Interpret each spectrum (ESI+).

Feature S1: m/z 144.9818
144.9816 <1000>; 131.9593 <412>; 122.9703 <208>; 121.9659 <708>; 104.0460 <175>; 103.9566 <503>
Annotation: Likely inorganic or metal-containing ion. Elutes at 9.7 min.

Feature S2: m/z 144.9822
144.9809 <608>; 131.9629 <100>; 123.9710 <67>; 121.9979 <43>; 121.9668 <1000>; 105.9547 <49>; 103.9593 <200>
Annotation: Likely inorganic or metal-containing ion. Elutes at 9.8 min.

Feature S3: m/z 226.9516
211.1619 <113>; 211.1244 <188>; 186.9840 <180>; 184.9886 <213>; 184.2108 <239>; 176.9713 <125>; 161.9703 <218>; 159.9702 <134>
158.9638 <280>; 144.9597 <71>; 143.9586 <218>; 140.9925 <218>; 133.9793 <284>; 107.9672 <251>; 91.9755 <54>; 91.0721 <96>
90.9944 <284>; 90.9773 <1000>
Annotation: Likely inorganic or metal-containing ion. A better scan would help confirm this. Elutes at 9.8 min.

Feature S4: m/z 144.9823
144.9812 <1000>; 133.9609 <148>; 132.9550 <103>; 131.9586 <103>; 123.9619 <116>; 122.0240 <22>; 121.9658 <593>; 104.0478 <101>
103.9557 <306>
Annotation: Likely inorganic or metal-containing ion. Elutes at 9.8 min.

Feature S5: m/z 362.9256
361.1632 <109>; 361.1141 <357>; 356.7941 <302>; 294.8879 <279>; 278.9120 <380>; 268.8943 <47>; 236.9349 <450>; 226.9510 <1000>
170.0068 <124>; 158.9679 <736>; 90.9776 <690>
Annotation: Likely inorganic or metal-containing ion. Elutes at 9.8 min.

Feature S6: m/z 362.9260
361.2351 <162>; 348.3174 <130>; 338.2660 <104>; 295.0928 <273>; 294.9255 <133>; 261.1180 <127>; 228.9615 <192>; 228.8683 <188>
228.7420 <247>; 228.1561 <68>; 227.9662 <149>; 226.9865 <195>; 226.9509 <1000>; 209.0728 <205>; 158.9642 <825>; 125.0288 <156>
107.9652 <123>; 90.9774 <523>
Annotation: Likely inorganic or metal-containing ion. A better scan would help confirm this. Elutes at 9.9 min.

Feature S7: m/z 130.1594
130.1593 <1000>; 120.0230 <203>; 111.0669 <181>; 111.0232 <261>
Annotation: Ion formula probably C8H20N+. Elutes at 9.9 min.

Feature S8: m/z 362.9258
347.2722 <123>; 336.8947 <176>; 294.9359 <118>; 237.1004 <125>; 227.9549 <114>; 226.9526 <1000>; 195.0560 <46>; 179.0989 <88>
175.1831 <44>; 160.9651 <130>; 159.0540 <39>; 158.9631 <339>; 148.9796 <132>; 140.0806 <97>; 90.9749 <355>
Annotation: Likely inorganic or metal-containing ion. Elutes at 9.9 min.

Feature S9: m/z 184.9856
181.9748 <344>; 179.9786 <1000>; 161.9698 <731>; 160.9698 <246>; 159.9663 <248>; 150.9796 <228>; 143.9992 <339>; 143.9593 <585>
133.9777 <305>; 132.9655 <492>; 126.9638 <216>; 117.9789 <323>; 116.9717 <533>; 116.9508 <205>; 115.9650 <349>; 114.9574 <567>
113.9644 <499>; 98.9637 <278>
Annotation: Likely inorganic or metal-containing ion. A better scan would help confirm this. Elutes at 10.0 min.

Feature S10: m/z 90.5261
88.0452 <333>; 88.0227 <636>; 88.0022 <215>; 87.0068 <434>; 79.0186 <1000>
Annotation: No formula scored well. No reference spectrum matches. Elutes at 10.0 min.

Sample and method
Organism or sample type: Homo sapiens
Mass spectrometer: maXis
Material: skin swab, Foot
Clinical group: healthy
Time: week 5.5
Treatment: common beauty products applied
Method: C18 positive ESI, maXis Q-TOF
Title: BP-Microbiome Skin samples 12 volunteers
